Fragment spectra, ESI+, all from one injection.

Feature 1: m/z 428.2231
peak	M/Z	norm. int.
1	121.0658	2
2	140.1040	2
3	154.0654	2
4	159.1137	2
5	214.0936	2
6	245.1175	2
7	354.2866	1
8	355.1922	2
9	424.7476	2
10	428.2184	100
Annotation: Ion formula probably C23H35NNaO3S+. This ion alone may not settle the call. Retention time: 309 s.
Peaks:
121.0658 C8H9O+
140.1040 C6H15NNaO+
428.2184 C23H35NNaO3S+ precursor

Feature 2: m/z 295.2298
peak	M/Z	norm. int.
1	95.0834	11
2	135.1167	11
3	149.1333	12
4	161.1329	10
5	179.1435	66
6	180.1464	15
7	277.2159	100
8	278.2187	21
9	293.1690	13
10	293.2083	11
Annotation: A weak lead: FA 18:3;O, C18H30O3, [M+H]+. Retention time: 429 s.
Peaks:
135.1167 C10H15+
149.1333 C11H17+
161.1329 C12H17+
179.1435 C12H19O+
277.2159 C18H29O2+ (loss of H2O)

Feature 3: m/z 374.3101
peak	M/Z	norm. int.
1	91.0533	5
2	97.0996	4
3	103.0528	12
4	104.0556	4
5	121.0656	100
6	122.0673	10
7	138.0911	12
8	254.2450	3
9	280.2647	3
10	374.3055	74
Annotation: C24H40NO2+; most likely C24H39NO2 as [M+H]+. No structure assigned. Class: Phenols. Retention time: 523 s.
Peaks:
91.0533 C7H7+
103.0528 C8H7+
121.0656 C8H9O+
138.0911 C8H12NO+
374.3055 C24H40NO2+ precursor

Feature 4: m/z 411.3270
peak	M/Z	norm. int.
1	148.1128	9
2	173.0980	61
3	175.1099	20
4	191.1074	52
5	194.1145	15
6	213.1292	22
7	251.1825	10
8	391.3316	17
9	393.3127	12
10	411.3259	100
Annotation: [M+H-H2O]+ of C28H44O3; best candidate, uncertain: Ergosterol peroxide, CC(C)C(C)C=CC(C)C1CCC2C1(C)CCC1C23C=CC2(CC(O)CCC12C)OO3. Retention time: 609 s.
Chance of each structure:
Ergosterol peroxide, CC(C)C(C)C=CC(C)C1CCC2C1(C)CCC1C23C=CC2(CC(O)CCC12C)OO3 as [M+H-H2O]+ 0.58
(6alpha,22E)-6-Hydroxy-4,7,22-ergostatrien-3-one, CC(C)C(C)C=CC(C)C1CCC2C3=CC(O)C4=CC(=O)CCC4(C)C3CCC21C as [M+H]+ 0.04
cyathisterone, CC(C)C(C)C=CC(C)C1CCC2C3=CC(=O)C4CC(=O)CCC4(C)C3CCC21C as [M+H]+ 0.03
other 0.35
Peaks:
173.0980 C12H13O+
175.1099 C12H15O+
191.1074 C12H15O2+
213.1292 C15H17O+
251.1825 C19H23+
393.3127 C28H41O+ (loss of H2O)
411.3259 C28H43O2+ precursor

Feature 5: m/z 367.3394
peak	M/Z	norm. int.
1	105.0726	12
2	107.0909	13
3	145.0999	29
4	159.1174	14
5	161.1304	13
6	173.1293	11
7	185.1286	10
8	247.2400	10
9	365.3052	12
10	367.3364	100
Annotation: Ion formula probably C27H43+. Retention time: 632 s.

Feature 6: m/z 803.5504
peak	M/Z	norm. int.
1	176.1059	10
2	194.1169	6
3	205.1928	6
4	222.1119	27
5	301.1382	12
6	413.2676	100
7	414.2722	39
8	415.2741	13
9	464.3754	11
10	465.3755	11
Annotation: Ion formula probably C48H76NaO8+. Retention time: 692 s.
Peaks:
301.1382 C16H22NaO4+

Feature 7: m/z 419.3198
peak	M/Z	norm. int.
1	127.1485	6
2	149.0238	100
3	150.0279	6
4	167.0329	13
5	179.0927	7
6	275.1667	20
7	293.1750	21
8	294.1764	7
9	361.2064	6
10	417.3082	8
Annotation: [M+H]+ of C26H42O4; probably Diisononyl phthalate, CC(C)CCCCCCOC(=O)c1ccccc1C(=O)OCCCCCCC(C)C or a near isomer. Class: Benzene and substituted derivatives. Retention time: 696 s.
Chance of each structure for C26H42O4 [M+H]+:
Diisononyl phthalate, CC(C)CCCCCCOC(=O)c1ccccc1C(=O)OCCCCCCC(C)C 0.72
Bis(3,5,5-trimethylhexyl) phthalate, CC(CCOC(=O)c1ccccc1C(=O)OCCC(C)CC(C)(C)C)CC(C)(C)C 0.08
other 0.20
Peaks:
127.1485 C9H19+
149.0238 C8H5O3+
167.0329 C8H7O4+
275.1667 C17H23O3+
293.1750 C17H25O4+

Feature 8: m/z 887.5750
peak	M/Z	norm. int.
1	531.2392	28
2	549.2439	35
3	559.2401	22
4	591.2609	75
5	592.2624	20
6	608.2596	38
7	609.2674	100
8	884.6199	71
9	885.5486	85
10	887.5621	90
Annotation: Ion formula probably C55H75N4O6+. Retention time: 814 s.
Chance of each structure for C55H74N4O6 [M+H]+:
Bacteriochlorophyll B, CC=C1c2cc3[nH]c4c(c3C)C(=O)C(C(=O)OC)c4c3nc(cc4[nH]c(cc(n2)C1C)c(C(C)=O)c4C)C(C)C3CCC(=O)OCC=C(C)CCCC(C)CCCC(C)CCCC(C)C 0.39
other 0.61
Peaks:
531.2392 C33H31N4O3+
559.2401 C34H31N4O4+
591.2609 C35H35N4O5+
609.2674 C35H37N4O6+
887.5621 C55H75N4O6+ precursor

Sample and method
Species: Cyanobacteria
Instrument: maXis
Preparation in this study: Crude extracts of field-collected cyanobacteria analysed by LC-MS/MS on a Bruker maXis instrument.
Method: maXis LC-MS/MS
Material: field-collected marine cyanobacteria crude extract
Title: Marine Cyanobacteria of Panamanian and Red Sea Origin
